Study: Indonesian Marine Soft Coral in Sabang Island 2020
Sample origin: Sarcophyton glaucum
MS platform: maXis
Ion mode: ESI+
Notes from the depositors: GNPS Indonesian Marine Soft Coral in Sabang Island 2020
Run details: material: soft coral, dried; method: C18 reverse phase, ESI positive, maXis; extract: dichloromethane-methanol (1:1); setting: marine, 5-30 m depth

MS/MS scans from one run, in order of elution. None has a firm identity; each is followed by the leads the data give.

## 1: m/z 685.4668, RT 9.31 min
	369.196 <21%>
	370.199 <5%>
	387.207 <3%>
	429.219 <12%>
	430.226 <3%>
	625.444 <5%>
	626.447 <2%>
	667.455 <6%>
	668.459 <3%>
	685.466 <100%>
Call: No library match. No formula scored well. Mass differences fit H2O to 667.455, C2H4O2 to 625.444.

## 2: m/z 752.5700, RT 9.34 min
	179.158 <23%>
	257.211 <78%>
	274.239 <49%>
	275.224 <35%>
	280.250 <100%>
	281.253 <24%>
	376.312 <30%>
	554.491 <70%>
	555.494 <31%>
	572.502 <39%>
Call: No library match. No formula scored well.

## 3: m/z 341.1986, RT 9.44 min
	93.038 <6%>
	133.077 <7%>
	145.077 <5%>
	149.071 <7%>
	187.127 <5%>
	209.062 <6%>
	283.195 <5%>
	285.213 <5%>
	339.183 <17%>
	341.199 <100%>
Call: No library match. No formula scored well. Low-mass fragments fit 145.077 C9H9N2+.

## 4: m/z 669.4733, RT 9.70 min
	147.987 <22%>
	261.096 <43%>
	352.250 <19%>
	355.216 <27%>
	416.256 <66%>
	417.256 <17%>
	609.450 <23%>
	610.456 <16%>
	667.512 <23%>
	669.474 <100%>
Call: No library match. No formula scored well. Mass differences fit C2H4O2 to 609.450.

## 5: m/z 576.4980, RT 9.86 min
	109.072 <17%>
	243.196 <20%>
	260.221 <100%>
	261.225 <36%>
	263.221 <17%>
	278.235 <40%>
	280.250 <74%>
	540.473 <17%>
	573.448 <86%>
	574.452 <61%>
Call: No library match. No formula scored well.

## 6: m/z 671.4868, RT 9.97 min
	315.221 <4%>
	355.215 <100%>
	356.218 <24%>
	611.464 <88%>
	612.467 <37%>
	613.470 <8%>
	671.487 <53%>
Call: Best ion formula, uncertain: C39H68NaO7+.

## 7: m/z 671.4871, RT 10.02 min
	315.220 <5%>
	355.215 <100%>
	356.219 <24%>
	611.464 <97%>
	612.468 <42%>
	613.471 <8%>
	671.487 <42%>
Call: Best ion formula, uncertain: C39H68NaO7+.

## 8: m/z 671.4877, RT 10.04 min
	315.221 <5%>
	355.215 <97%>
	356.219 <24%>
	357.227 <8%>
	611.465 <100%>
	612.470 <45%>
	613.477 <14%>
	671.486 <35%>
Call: [M+Na]+ of C39H68O7; a weak lead is Uvaricin, CCCCCCCCCCC(OC(C)=O)C1CCC(C2CCC(C(O)CCCCCCCCCCCCC3=CC(C)OC3=O)O2)O1 or something close to it.

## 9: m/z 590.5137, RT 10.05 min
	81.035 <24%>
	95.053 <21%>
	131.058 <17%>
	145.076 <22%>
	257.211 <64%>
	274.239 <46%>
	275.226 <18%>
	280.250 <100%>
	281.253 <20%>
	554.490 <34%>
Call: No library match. No formula scored well. Low-mass fragments fit 145.076 C9H9N2+.

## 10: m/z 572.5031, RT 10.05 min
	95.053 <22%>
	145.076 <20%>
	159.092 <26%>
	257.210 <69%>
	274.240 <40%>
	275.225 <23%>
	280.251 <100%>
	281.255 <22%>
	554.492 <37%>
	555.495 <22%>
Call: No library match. No formula scored well. Mass differences fit H2O to 554.492. Low-mass fragments fit 145.076 C9H9N2+.

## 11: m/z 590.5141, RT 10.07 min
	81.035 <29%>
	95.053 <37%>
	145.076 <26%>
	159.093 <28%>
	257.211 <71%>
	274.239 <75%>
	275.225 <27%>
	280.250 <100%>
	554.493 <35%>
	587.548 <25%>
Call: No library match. No formula scored well. Mass differences fit 2 H2O to 554.493. Low-mass fragments fit 145.076 C9H9N2+.

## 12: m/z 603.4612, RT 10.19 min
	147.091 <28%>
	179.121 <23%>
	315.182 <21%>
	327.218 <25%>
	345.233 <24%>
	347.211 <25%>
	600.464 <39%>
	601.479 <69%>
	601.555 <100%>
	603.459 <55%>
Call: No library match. No formula scored well.

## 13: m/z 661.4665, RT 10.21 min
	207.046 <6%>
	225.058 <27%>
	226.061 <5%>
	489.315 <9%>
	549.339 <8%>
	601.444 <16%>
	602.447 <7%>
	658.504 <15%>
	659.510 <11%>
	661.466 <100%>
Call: Best ion formula, uncertain: C37H66NaO8+.

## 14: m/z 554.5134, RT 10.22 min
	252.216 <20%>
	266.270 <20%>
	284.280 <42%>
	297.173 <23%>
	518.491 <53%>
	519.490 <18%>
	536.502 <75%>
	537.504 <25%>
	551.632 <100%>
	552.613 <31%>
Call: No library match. No formula scored well. Mass differences fit H2O to 536.502, 2 H2O to 518.491.

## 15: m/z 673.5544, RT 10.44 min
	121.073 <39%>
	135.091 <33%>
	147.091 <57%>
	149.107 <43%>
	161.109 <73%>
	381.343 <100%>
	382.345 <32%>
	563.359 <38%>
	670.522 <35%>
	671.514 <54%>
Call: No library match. No formula scored well. Low-mass fragments fit 149.107 C9H13N2+.

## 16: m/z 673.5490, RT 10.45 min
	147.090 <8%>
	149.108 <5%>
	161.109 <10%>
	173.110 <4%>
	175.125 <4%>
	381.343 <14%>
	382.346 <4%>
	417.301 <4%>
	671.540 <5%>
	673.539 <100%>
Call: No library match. No formula scored well. Low-mass fragments fit 149.108 C9H13N2+.

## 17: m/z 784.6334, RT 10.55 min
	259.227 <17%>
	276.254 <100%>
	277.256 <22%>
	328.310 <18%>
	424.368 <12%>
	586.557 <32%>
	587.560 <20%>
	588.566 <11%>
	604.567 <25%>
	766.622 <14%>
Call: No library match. No formula scored well. Mass differences fit H2O to 766.622, C6H12O6 to 604.567.

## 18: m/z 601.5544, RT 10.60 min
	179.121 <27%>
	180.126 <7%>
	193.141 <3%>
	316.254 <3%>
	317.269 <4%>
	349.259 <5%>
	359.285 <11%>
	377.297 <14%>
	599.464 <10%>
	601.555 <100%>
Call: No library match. No formula scored well.

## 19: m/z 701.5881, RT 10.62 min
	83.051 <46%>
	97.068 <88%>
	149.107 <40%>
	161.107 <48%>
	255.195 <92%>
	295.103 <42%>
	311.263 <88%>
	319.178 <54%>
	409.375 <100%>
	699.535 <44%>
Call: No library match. No formula scored well. Low-mass fragments fit 161.107 C10H13N2+, 149.107 C9H13N2+.

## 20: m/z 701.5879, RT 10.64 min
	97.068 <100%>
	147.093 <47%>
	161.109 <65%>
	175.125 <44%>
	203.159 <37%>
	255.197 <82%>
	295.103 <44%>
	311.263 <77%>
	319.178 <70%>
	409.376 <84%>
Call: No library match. No formula scored well.

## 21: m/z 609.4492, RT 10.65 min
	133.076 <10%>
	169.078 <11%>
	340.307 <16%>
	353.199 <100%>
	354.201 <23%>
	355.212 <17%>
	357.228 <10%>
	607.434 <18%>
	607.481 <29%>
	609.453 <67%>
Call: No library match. No formula scored well.

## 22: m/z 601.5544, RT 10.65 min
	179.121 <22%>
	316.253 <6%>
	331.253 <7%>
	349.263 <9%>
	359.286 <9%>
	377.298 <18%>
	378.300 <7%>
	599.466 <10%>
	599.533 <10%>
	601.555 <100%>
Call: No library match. No formula scored well.

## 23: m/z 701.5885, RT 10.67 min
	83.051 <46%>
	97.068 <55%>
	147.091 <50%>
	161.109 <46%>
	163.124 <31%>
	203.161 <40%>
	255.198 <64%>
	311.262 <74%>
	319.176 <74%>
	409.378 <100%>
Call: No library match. No formula scored well.

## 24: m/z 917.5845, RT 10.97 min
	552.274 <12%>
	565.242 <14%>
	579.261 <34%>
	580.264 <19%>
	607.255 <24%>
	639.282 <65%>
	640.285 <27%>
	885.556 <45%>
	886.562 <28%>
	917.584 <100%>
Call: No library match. No formula scored well. Mass differences fit CH4O to 885.556.

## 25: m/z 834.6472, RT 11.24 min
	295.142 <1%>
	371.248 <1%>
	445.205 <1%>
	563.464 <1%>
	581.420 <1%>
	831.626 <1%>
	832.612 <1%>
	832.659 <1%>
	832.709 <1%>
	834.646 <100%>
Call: Best ion formula, uncertain: C47H89NNaO9+. Another ion of the same compound would help confirm this.

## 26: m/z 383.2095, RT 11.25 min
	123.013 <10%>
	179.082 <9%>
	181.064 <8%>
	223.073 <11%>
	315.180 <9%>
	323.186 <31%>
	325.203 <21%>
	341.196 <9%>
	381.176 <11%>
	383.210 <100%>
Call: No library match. No formula scored well. Mass differences fit C2H4O2 to 323.186.

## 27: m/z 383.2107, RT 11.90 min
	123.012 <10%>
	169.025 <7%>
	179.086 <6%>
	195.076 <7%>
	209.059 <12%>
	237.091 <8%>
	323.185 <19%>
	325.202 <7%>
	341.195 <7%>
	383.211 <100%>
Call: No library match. No formula scored well. Low-mass fragments fit 169.025 C6H5N2O4+.

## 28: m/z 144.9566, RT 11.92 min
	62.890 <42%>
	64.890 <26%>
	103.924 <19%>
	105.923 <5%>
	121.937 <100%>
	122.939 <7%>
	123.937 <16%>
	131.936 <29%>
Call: Likely inorganic or metal-containing ion. Confidence 0.80.

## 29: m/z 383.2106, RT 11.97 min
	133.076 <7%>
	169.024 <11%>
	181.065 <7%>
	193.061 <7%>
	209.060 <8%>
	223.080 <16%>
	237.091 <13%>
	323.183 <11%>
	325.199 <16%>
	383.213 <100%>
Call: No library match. No formula scored well. Low-mass fragments fit 169.024 C6H5N2O4+.

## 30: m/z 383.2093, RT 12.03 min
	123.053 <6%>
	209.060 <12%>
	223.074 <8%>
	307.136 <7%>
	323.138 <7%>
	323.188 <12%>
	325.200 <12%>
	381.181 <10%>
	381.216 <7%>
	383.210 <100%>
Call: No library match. No formula scored well. Mass differences fit C2H4O2 to 323.188.
